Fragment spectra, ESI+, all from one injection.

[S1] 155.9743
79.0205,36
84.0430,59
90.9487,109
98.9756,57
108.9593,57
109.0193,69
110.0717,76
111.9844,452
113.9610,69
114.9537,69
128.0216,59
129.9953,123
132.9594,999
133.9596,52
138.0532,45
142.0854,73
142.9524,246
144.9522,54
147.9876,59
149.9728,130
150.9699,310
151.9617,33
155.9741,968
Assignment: Reads as inorganic or metal-containing ion. Confidence 0.80. Eluted at 0.4 min.

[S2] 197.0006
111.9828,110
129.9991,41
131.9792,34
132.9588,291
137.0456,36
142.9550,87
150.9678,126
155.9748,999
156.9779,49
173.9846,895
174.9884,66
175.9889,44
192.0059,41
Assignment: Reads as inorganic or metal-containing ion. Confidence 0.80. Eluted at 0.5 min.

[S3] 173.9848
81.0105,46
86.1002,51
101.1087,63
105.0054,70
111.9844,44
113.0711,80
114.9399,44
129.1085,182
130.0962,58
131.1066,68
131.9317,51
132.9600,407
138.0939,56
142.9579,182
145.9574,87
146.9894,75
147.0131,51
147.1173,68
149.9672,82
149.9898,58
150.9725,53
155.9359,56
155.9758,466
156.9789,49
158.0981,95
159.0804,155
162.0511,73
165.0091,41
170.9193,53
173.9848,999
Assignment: Reads as inorganic or metal-containing ion. This scan alone may not settle the call. Confidence 0.78. Eluted at 0.4 min.

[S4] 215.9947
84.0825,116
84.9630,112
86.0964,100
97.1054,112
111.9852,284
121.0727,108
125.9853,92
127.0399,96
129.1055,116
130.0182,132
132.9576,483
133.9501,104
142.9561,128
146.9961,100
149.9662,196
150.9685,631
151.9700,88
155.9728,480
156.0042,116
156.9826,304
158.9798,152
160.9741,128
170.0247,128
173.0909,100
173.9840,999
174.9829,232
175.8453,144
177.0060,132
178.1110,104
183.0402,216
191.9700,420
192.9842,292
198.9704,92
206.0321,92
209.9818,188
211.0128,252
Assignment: Reads as inorganic or metal-containing ion. Confidence 0.65. Eluted at 0.5 min.

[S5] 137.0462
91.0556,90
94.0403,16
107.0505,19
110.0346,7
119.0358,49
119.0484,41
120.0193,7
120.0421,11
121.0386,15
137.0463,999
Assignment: Best ion formula, uncertain: C5H5N4O+. This scan alone may not settle the call. Eluted at 0.4 min.

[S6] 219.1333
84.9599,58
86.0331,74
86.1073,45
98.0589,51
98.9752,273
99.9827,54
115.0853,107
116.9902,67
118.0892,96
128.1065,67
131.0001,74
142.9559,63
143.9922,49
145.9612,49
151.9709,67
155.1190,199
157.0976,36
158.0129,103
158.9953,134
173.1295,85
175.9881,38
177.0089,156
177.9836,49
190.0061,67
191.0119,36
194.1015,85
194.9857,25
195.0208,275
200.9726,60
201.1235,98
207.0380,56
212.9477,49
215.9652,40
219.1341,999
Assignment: Ion formula C9H19N2O4+; adduct and structure open. This scan alone may not settle the call. Eluted at 0.6 min.

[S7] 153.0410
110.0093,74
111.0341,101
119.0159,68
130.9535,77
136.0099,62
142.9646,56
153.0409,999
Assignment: Best ion formula, uncertain: C5H5N4O2+. Eluted at 0.5 min.

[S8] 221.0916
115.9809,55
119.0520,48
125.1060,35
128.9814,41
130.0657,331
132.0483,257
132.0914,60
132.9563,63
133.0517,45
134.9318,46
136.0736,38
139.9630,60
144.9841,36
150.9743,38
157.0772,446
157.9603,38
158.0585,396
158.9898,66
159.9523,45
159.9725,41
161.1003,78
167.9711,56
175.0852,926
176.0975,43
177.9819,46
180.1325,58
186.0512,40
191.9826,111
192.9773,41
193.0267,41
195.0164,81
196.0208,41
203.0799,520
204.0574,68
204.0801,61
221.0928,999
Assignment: Ion formula C11H13N2O3+; adduct and structure open. This scan alone may not settle the call. Eluted at 0.7 min.

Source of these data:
Organism or sample type: Mus musculus
Mass spectrometer: maXis
Run details: method: reverse phase C18, ESI positive, maXis Impact HD; material: feces; time: 11 months; health: NASH, obesity, HCC; strain: C57Bl/6; treatment: high-fat diet; extract: ethanol-water (9:1); genotype: wild type; antibiotics: none
Title: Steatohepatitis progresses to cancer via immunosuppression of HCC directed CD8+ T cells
